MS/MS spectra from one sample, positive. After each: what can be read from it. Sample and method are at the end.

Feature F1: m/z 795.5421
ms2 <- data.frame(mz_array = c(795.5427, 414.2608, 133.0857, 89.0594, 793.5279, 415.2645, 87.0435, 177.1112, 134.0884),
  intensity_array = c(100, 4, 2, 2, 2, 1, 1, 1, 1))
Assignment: [M+Na]+ of C39H80O14; best candidate, uncertain: CC(O)COC(C)COC(C)COC(C)COC(C)COC(C)COC(C)COC(C)COC(C)COC(C)COC(C)COC(C)COC(C)CO. Another ion of the same compound would help confirm this. Eluted at 9.0 min.
Peaks:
  87.0435: C4H7O2+
  89.0594: C4H9O2+
  177.1112: C8H17O4+
  414.2608: C22H38O7+•
  795.5427: C39H80NaO14+ precursor

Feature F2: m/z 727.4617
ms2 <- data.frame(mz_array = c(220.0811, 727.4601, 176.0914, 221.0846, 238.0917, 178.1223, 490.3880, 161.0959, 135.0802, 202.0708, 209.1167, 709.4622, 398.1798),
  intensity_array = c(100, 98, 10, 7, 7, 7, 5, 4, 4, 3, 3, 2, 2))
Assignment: Best ion formula, uncertain: C37H68NaO12+. Another ion of the same compound would help confirm this. Some main peaks are unassigned, so the spectrum may be mixed. Eluted at 9.0 min.

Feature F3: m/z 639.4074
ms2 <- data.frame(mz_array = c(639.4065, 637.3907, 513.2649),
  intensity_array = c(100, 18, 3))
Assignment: Best ion formula, uncertain: C33H60NaO10+. This scan alone may not settle the call. Eluted at 9.0 min.

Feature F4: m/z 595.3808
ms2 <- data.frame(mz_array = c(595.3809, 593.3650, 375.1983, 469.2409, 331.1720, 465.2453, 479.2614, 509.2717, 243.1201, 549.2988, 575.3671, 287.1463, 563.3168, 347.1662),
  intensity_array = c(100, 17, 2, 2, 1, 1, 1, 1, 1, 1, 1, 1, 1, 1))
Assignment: Best ion formula, uncertain: C31H56NaO9+. This scan alone may not settle the call. Eluted at 9.0 min.

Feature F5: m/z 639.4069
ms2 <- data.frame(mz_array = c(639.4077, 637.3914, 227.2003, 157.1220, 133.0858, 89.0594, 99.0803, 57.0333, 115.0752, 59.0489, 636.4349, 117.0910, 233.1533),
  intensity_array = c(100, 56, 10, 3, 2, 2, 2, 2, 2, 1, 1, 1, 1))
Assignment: The ion is C33H60NaO10+. This scan alone may not settle the call. Eluted at 9.1 min.

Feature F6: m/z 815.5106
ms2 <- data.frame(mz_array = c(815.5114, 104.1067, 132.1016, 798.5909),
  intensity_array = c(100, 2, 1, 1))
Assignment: Best ion formula, uncertain: C41H76NaO14+. Another ion of the same compound would help confirm this. Eluted at 9.2 min.

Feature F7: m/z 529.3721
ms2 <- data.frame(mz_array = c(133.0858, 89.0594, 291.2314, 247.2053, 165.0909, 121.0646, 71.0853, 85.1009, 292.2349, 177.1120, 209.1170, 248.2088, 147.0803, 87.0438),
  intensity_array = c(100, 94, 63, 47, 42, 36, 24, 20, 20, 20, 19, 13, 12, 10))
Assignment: C29H53O8+; most likely C29H52O8 as [M+H]+. No structure assigned. Eluted at 9.2 min.
Possible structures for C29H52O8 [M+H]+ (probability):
  CCCCCCCCCc1ccc(OCCOCCOCCOCCOCCOCCOCCO)cc1 (22%)
  CCCCCCC(C)(C)c1ccc(OCCOCCOCCOCCOCCOCCOCCO)cc1 (15%)
  something else (63%)
Peaks:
  71.0853: C5H11+
  85.1009: C6H13+
  87.0438: C4H7O2+
  121.0646: C8H9O+
  147.0803: C10H11O+
  165.0909: C10H13O2+
  209.1170: C12H17O3+
  247.2053: C17H27O+
  291.2314: C19H31O2+

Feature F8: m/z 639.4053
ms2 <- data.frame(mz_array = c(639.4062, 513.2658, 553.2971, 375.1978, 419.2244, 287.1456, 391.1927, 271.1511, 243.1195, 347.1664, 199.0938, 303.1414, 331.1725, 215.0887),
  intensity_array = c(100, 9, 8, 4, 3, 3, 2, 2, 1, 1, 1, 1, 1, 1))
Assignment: Best ion formula, uncertain: C33H60NaO10+. Eluted at 9.3 min.
Peaks:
  199.0938: C8H16NaO4+
  215.0887: C8H16NaO5+
  243.1195: C10H20NaO5+
  271.1511: C12H24NaO5+
  287.1456: C12H24NaO6+
  303.1414: C12H24NaO7+
  331.1725: C14H28NaO7+
  347.1664: C14H28NaO8+
  375.1978: C16H32NaO8+
  391.1927: C16H32NaO9+
  419.2244: C18H36NaO9+
  513.2658: C24H42NaO10+
  553.2971: C27H46NaO10+
  639.4062: C33H60NaO10+ precursor

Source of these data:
Species: Ostreopsis
Acquired on: LTQ Orbitrap Elite
Material: culture supernatant
Extract: PPL solid phase extraction at pH 8
Method: HCD 25 fragmentation
Data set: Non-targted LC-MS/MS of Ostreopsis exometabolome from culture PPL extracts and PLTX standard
Keywords: Ostreopsis, DOM, exometabolome
MassIVE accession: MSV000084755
